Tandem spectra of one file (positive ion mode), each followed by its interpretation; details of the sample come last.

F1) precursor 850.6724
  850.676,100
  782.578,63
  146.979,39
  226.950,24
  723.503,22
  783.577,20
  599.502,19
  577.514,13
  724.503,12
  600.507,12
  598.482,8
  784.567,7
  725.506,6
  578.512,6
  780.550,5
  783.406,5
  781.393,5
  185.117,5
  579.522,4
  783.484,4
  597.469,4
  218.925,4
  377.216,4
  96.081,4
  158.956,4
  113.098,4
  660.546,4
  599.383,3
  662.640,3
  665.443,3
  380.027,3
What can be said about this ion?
Best ion formula, uncertain: C48H93NNaO9+. This ion alone may not settle the call. RT = 655 s

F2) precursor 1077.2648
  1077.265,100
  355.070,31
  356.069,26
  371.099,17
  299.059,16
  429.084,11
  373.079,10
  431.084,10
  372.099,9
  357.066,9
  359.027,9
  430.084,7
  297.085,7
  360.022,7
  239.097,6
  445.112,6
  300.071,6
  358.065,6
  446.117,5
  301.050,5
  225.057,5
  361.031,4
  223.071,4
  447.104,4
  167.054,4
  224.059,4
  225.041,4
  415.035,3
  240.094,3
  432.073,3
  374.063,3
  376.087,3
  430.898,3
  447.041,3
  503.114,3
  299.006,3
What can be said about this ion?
Likely siloxane background ion. This scan alone may not settle the call. RT = 653 s

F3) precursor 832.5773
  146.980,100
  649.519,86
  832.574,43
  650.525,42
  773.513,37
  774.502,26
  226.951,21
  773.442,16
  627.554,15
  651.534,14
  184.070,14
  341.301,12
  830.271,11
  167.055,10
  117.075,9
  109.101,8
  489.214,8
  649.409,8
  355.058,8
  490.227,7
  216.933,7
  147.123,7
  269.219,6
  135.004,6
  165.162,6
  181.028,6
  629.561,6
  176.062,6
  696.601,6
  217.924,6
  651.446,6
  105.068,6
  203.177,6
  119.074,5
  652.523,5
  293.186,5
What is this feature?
Best ion formula, uncertain: C46H84NNaO8P+. This scan alone may not settle the call. RT = 621 s

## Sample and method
Source given for the study: animalia
Instrument: maXis
Preparation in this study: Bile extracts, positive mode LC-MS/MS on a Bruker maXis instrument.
Material: bile
Method: positive mode LC-MS/MS, maXis
Data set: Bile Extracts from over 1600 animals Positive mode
Keywords: Bile Acids, Animals, Bile Salts
